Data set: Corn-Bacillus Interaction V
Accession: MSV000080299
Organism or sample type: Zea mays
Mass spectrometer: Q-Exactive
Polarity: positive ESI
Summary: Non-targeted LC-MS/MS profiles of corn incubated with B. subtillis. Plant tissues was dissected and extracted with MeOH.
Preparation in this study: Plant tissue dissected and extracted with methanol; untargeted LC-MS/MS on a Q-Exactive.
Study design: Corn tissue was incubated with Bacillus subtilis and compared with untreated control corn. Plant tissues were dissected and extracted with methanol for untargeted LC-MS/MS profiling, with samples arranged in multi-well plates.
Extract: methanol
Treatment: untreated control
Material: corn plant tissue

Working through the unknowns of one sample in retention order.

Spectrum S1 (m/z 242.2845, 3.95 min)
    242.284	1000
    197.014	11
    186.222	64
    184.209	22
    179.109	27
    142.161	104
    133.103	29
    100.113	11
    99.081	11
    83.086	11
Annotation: Ion formula C16H36N+; adduct and structure open.

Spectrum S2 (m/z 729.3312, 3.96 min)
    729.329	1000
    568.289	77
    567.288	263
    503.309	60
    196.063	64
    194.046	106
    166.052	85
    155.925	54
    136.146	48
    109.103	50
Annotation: Ion formula probably C33H54NaO16+. This scan alone may not settle the call.

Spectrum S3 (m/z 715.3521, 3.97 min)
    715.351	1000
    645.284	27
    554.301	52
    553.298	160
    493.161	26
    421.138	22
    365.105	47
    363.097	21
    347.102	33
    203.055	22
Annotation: Ion C33H56NaO15+, likely [M+Na]+ of C33H56O15; structure open. This scan alone may not settle the call.
Peak assignments: 715.351 C33H56NaO15+ precursor; 553.298 C27H46NaO10+; 365.105 C12H22NaO11+; 203.055 C8H11O6+
